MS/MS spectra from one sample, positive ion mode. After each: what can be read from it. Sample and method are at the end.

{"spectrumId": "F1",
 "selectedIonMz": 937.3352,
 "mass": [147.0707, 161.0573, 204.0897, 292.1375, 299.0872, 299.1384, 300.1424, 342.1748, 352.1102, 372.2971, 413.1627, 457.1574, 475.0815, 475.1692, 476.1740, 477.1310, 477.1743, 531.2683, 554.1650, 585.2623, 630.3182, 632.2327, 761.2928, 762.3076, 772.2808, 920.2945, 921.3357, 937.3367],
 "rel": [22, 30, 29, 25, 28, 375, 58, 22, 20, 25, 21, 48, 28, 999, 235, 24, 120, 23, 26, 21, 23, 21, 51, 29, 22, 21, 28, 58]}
Tentatively Bilirubin diglucuronide, C=CC1=C(C)C(=Cc2[nH]c(Cc3[nH]c(C=C4NC(=O)C(C)=C4C=C)c(C)c3CCC(=O)OC3OC(C(=O)O)C(O)C(O)C3O)c(CCC(=O)OC3OC(C(=O)O)C(O)C(O)C3O)c2C)NC1=O or a related isomer (C45H52N4O18, [M+H]+). Estimated probability 0.52. It comes off at 301 s.
Structure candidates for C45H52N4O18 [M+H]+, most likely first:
- Bilirubin diglucuronide, C=CC1=C(C)C(=Cc2[nH]c(Cc3[nH]c(C=C4NC(=O)C(C)=C4C=C)c(C)c3CCC(=O)OC3OC(C(=O)O)C(O)C(O)C3O)c(CCC(=O)OC3OC(C(=O)O)C(O)C(O)C3O)c2C)NC1=O 0.30
- C=CC1=C(C)C(OC(=O)C2OC(O)C(O)C(O)C2O)=NC1=Cc1[nH]c(Cc2[nH]c(C=C3N=C(OC(=O)C4OC(O)C(O)C(O)C4O)C(C=C)=C3C)c(C)c2CCC(=O)O)c(CCC(=O)O)c1C 0.04
- not listed 0.66
Peaks:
- 299.1384: C17H19N2O3+
- 937.3367: C45H53N4O18+ (precursor)

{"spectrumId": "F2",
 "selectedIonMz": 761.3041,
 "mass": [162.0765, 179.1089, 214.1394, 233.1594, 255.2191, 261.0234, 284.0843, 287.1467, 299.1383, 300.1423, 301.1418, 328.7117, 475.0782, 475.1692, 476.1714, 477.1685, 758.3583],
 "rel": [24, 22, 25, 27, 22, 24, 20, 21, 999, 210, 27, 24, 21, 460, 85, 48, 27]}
Tentatively Bilirubin glucuronide, C=CC1=C(C)C(=Cc2[nH]c(Cc3[nH]c(C=C4NC(=O)C(C)=C4C=C)c(C)c3CCC(=O)O)c(CCC(=O)OC3OC(C(=O)O)C(O)C(O)C3O)c2C)NC1=O or a related isomer (C39H44N4O12, [M+H]+). Estimated probability 0.52. It comes off at 336 s.
Structure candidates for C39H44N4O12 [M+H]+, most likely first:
- Bilirubin glucuronide, C=CC1=C(C)C(=Cc2[nH]c(Cc3[nH]c(C=C4NC(=O)C(C)=C4C=C)c(C)c3CCC(=O)O)c(CCC(=O)OC3OC(C(=O)O)C(O)C(O)C3O)c2C)NC1=O 0.23
- mono(glucosyluronic acid)bilirubin, C=CC1=C(C)C(=Cc2[nH]c(Cc3[nH]c(C=C4NC(=O)C(C)=C4C=C)c(C)c3CCC(=O)OC3OC(C(=O)O)C(O)C(O)C3O)c(CCC(=O)O)c2C)NC1=O 0.21
- C=CC1=C(C)C(=Cc2[nH]c(Cc3[nH]c(C=C4NC(=O)C(C)=C4C=C)c(C)c3CCC(=O)O)c(CCC(=O)OC3C(O)C(O)OC(C(=O)O)C3O)c2C)NC1=O 0.03
- C=CC1=C(C)C(=Cc2[nH]c(Cc3[nH]c(C=C4NC(=O)C(C)=C4C=C)c(C)c3CCC(=O)O)c(CCC(=O)OC3C(O)OC(C(=O)O)C(O)C3O)c2C)NC1=O 0.03
- not listed 0.50
Peaks:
- 299.1383: C17H19N2O3+

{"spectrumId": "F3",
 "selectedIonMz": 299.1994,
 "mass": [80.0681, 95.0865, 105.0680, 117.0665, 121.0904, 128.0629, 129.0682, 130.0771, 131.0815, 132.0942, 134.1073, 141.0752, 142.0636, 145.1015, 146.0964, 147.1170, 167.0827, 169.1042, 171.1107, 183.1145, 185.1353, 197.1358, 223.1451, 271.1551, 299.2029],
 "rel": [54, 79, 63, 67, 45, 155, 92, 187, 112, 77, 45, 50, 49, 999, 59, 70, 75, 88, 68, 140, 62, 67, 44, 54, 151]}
Fragments with one fitting formula: 147.1170 C11H15+, 145.1015 C11H13+. It comes off at 343 s.

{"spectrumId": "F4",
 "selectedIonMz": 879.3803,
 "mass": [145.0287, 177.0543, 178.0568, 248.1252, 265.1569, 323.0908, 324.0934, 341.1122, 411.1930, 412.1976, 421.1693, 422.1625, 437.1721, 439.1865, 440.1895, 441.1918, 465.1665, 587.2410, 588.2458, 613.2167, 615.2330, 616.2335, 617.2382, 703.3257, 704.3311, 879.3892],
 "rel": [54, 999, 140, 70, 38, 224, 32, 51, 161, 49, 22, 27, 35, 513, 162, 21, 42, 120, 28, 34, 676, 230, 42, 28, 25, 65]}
Ion C48H55N4O12+, likely [M+H]+ of C48H54N4O12; structure open. Estimated probability 0.74. It comes off at 280 s.
Peaks:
- 145.0287: C9H5O2+
- 177.0543: C10H9O3+
- 341.1122: C18H17N2O5+
- 439.1865: C24H27N2O6+
- 879.3892: C48H55N4O12+ (precursor)

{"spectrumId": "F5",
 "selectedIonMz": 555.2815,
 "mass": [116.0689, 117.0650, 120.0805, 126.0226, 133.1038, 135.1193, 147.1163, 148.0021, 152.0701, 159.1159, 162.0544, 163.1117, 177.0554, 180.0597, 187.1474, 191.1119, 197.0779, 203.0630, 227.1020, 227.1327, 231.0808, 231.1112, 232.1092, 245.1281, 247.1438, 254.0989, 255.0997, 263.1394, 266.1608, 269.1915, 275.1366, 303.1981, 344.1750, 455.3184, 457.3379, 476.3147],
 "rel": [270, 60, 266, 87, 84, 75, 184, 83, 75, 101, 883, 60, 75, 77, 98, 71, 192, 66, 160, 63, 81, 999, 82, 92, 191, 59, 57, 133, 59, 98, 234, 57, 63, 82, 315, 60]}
Ion C29H39N4O7+, likely [M+H]+ of C29H38N4O7; structure open. This scan alone may not settle the call. Estimated probability 0.80. It comes off at 291 s.
Structure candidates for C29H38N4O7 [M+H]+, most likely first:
- CC(C)CC(N)C(=O)NC(C(=O)NC(Cc1ccccc1)C(=O)N1CCCC1C(=O)O)C(O)c1ccc(O)cc1 (in silico) 0.10
- not listed 0.90
Peaks:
- 117.0650: C4H9N2O2+
- 120.0805: C8H10N+
- 147.1163: C11H15+
- 152.0701: C8H10NO2+
- 159.1159: C12H15+
- 162.0544: C9H8NO2+
- 163.1117: C11H15O+
- 177.0554: C10H9O3+
- 187.1474: C14H19+
- 227.1020: C10H15N2O4+
- 231.0808: C17H11O+
- 231.1112: C13H15N2O2+
- 245.1281: C14H17N2O2+
- 247.1438: C14H19N2O2+
- 254.0989: C7H16N3O7+
- 263.1394: C14H19N2O3+
- 266.1608: C11H24NO6+
- 344.1750: C22H22N3O+

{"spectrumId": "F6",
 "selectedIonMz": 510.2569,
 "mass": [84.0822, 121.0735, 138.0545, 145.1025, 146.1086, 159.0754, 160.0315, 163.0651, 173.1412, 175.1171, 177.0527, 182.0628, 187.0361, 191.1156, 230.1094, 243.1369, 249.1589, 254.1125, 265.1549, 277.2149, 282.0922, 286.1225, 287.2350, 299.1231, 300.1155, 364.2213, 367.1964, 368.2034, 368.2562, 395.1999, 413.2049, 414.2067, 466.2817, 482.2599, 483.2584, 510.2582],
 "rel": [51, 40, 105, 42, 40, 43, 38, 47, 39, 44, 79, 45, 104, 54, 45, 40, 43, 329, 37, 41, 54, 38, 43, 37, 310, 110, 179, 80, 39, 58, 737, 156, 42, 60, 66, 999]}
Ion C26H37N3NaO6+, likely [M+Na]+ of C26H37N3O6; structure open. This scan alone may not settle the call. Estimated probability 0.74. It comes off at 340 s.
Peaks:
- 121.0735: C5H10N2Na+
- 138.0545: C7H8NO2+
- 159.0754: C6H11N2O3+
- 177.0527: C8H10NaO3+
- 187.0361: C9H8NaO3+
- 191.1156: C9H16N2NaO+
- 230.1094: C7H17N3NaO4+
- 243.1369: C16H19O2+
- 249.1589: C14H21N2O2+
- 254.1125: C11H16N3O4+
- 300.1155: C10H19N3NaO6+
- 368.2034: C17H31NNaO6+
- 482.2599: C25H37N3NaO5+ loss of CO
- 510.2582: C26H37N3NaO6+ (precursor)

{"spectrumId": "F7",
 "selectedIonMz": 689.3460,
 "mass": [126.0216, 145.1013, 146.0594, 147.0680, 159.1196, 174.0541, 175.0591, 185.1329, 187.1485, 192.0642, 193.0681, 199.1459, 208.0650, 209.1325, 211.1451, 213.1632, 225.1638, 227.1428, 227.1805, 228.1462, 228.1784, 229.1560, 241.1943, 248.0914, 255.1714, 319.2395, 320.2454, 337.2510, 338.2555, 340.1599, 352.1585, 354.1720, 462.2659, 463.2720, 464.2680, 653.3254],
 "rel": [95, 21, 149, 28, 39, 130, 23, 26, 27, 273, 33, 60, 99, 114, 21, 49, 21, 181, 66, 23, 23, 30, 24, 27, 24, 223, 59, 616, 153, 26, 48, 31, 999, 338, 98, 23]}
Ion formula probably C36H53N2O9S+. Estimated probability 0.53. It comes off at 316 s.
Structure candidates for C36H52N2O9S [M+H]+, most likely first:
- CC(CCC(=O)NCCS(=O)(=O)O)C1CCC2C3C(O)CC4CC(OC(=O)CC5C(=O)Nc6ccccc65)CCC4(C)C3CC(O)C12C (in silico) 0.16
- not listed 0.84
Peaks:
- 126.0216: C2H8NO3S+
- 146.0594: C9H8NO+
- 174.0541: C10H8NO2+
- 192.0642: C10H10NO3+
- 213.1632: C16H21+
- 227.1428: C16H19O+
- 227.1805: C17H23+

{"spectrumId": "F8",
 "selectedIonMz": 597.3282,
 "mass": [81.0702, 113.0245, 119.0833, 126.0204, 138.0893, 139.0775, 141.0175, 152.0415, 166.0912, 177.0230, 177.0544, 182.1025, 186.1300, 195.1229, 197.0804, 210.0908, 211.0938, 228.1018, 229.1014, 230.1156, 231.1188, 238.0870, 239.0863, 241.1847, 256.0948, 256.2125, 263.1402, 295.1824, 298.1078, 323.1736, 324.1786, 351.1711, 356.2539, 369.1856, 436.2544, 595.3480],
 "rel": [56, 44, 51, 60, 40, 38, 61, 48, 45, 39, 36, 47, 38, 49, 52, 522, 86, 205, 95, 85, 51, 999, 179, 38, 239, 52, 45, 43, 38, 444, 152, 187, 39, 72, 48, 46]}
Ion formula probably C32H45N4O7+. Another ion of the same compound would help confirm this. Estimated probability 0.71. It comes off at 325 s.
Peaks:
- 81.0702: C6H9+
- 141.0175: C6H5O4+
- 182.1025: C6H16NO5+
- 197.0804: C10H13O4+
- 210.0908: C14H12NO+
- 228.1018: C14H14NO2+
- 238.0870: C15H12NO2+
- 263.1402: C14H19N2O3+
- 323.1736: C20H23N2O2+
- 351.1711: C21H23N2O3+

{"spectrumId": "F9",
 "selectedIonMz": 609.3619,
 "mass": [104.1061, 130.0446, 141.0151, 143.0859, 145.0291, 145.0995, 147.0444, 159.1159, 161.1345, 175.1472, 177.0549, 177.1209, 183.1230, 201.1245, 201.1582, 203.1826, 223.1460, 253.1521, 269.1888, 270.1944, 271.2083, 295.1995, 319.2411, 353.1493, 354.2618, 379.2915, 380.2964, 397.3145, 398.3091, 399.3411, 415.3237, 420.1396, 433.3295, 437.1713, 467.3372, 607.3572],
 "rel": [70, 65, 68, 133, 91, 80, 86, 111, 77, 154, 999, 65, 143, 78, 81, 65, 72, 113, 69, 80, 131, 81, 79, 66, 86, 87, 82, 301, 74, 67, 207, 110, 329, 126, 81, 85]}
Losses from the precursor: C6H8O6 to 433.3295. Fragments with one fitting formula: 159.1159 C12H15+, 143.0859 C11H11+, 104.1061 C5H14NO+. It comes off at 311 s.

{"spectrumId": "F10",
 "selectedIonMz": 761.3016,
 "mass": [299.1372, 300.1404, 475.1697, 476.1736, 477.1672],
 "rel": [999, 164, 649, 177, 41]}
Tentatively Bilirubin glucuronide, C=CC1=C(C)C(=Cc2[nH]c(Cc3[nH]c(C=C4NC(=O)C(C)=C4C=C)c(C)c3CCC(=O)O)c(CCC(=O)OC3OC(C(=O)O)C(O)C(O)C3O)c2C)NC1=O or a related isomer (C39H44N4O12, [M+H]+). Estimated probability 0.53. It comes off at 343 s.
Structure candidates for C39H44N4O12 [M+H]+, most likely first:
- Bilirubin glucuronide, C=CC1=C(C)C(=Cc2[nH]c(Cc3[nH]c(C=C4NC(=O)C(C)=C4C=C)c(C)c3CCC(=O)O)c(CCC(=O)OC3OC(C(=O)O)C(O)C(O)C3O)c2C)NC1=O 0.23
- mono(glucosyluronic acid)bilirubin, C=CC1=C(C)C(=Cc2[nH]c(Cc3[nH]c(C=C4NC(=O)C(C)=C4C=C)c(C)c3CCC(=O)OC3OC(C(=O)O)C(O)C(O)C3O)c(CCC(=O)O)c2C)NC1=O 0.21
- C=CC1=C(C)C(=Cc2[nH]c(Cc3[nH]c(C=C4NC(=O)C(C)=C4C=C)c(C)c3CCC(=O)O)c(CCC(=O)OC3C(O)C(O)OC(C(=O)O)C3O)c2C)NC1=O 0.03
- C=CC1=C(C)C(=Cc2[nH]c(Cc3[nH]c(C=C4NC(=O)C(C)=C4C=C)c(C)c3CCC(=O)O)c(CCC(=O)OC3C(O)OC(C(=O)O)C(O)C3O)c2C)NC1=O 0.03
- not listed 0.50
Peaks:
- 299.1372: C17H19N2O3+
- 475.1697: C23H27N2O9+

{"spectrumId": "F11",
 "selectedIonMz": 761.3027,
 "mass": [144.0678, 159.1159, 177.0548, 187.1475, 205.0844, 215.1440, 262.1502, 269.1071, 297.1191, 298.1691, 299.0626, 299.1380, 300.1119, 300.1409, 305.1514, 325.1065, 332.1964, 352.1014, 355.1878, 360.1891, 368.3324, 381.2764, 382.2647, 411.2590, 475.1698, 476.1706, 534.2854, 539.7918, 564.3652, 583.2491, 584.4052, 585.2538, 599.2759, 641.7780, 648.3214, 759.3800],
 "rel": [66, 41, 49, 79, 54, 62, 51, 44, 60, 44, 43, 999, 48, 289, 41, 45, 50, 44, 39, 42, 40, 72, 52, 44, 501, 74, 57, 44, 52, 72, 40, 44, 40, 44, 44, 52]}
Ion formula probably C39H45N4O12+. Estimated probability 0.59. It comes off at 337 s.
Structure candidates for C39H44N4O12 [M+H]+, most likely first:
- Bilirubin glucuronide, C=CC1=C(C)C(=Cc2[nH]c(Cc3[nH]c(C=C4NC(=O)C(C)=C4C=C)c(C)c3CCC(=O)O)c(CCC(=O)OC3OC(C(=O)O)C(O)C(O)C3O)c2C)NC1=O 0.23
- mono(glucosyluronic acid)bilirubin, C=CC1=C(C)C(=Cc2[nH]c(Cc3[nH]c(C=C4NC(=O)C(C)=C4C=C)c(C)c3CCC(=O)OC3OC(C(=O)O)C(O)C(O)C3O)c(CCC(=O)O)c2C)NC1=O 0.11
- C=CC1=C(C)C(=Cc2[nH]c(Cc3[nH]c(C=C4NC(=O)C(C)=C4C=C)c(C)c3CCC(=O)O)c(CCC(=O)OC3C(O)OC(C(=O)O)C(O)C3O)c2C)NC1=O 0.05
- not listed 0.61
Peaks:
- 159.1159: C12H15+
- 177.0548: C10H9O3+
- 187.1475: C14H19+
- 215.1440: C15H19O+
- 299.0626: C10H11N4O7+
- 299.1380: C17H19N2O3+
- 300.1119: C19H14N3O+
- 332.1964: C18H26N3O3+
- 352.1014: C16H18NO8+
- 475.1698: C23H27N2O9+
- 534.2854: C32H40NO6+
- 585.2538: C29H37N4O9+

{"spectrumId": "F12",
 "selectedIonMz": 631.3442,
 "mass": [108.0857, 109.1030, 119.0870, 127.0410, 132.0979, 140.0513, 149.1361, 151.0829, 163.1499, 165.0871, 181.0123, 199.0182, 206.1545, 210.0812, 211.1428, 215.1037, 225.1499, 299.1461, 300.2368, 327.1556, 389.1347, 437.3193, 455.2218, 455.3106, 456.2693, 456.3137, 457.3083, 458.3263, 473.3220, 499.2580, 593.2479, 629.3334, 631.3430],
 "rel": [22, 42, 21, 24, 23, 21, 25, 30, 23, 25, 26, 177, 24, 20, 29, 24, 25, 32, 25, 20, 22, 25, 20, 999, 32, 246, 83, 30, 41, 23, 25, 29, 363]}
Ion C33H52NaO10+, likely [M+Na]+ of C33H52O10; structure open. Estimated probability 0.81. It comes off at 328 s.
Peaks:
- 455.3106: C27H44NaO4+
- 473.3220: C27H46NaO5+
- 631.3430: C33H52NaO10+ (precursor)

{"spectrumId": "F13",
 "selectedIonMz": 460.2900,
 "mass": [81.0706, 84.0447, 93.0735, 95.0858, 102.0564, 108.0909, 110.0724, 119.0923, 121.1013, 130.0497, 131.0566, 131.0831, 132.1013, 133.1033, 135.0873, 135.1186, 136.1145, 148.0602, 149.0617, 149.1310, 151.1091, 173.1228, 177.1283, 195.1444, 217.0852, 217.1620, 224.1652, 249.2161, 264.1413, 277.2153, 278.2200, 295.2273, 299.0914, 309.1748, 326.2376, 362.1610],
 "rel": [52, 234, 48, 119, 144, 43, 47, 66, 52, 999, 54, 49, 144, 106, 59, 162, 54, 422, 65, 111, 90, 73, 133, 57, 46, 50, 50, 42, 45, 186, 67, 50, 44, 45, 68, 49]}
Ion formula probably C23H42NO8+. Estimated probability 0.87. It comes off at 281 s.
Peaks:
- 81.0706: C6H9+
- 84.0447: C4H6NO+
- 95.0858: C7H11+
- 121.1013: C9H13+
- 130.0497: C5H8NO3+
- 132.1013: C6H14NO2+
- 148.0602: C5H10NO4+
- 217.0852: C13H13O3+
- 224.1652: C13H22NO2+
- 277.2153: C18H29O2+
- 295.2273: C18H31O3+

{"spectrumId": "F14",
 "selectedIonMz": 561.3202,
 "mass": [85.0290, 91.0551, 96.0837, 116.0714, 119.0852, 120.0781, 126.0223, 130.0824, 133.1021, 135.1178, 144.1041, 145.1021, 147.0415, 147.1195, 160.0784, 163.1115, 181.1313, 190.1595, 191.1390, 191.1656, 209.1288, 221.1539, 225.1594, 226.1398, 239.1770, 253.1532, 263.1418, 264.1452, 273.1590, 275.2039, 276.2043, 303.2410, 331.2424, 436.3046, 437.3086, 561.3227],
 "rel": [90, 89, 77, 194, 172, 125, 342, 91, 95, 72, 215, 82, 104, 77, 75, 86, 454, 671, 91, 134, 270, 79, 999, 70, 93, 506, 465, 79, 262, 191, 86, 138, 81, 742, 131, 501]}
Fragments with one fitting formula: 119.0852 C9H11+, 116.0714 C5H10NO2+, 91.0551 C7H7+, 85.0290 C4H5O2+. It comes off at 295 s.

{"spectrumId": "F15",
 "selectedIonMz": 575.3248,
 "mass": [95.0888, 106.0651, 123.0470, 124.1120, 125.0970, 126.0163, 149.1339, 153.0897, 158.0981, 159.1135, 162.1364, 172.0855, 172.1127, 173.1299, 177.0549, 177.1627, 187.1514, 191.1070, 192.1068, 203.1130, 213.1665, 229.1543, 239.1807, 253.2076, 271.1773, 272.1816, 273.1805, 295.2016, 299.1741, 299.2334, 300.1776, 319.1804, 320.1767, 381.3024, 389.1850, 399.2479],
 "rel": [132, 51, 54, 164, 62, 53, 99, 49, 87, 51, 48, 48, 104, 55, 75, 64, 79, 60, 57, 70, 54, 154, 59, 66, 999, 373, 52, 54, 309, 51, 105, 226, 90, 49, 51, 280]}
Fragments with one fitting formula: 172.1127 C12H14N+, 124.1120 C8H14N+, 106.0651 C7H8N+. It comes off at 357 s.

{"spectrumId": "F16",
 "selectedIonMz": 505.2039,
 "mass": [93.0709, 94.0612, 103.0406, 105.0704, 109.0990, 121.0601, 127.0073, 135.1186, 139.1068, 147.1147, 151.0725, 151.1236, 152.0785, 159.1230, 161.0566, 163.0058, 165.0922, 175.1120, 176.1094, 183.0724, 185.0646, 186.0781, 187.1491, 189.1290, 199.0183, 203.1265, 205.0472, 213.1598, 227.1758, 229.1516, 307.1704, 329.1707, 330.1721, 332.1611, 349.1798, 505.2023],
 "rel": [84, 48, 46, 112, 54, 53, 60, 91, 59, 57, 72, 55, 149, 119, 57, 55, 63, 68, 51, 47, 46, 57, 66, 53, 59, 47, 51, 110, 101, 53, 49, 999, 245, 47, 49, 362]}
Ion formula C24H34NaO10+; adduct and structure open. This scan alone may not settle the call. Estimated probability 0.90. It comes off at 286 s.
Peaks:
- 105.0704: C8H9+
- 151.0725: C7H12NaO2+
- 161.0566: C8H10NaO2+
- 175.1120: C12H15O+
- 185.0646: C5H13O7+
- 203.1265: C10H19O4+
- 205.0472: C9H10NaO4+
- 307.1704: C21H23O2+
- 329.1707: C18H26NaO4+
- 349.1798: C23H25O3+
- 505.2023: C24H34NaO10+ (precursor)

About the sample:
Organism or sample type: Mus musculus
MS platform: maXis
Preparation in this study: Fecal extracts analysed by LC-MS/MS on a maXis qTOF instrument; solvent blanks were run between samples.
Run details: method: maXis qTOF, LC-MS/MS; treatment: antibiotics (ampicillin, vancomycin, neomycin, metronidazole) and bile acid gavage; time: week 1; material: feces
Project: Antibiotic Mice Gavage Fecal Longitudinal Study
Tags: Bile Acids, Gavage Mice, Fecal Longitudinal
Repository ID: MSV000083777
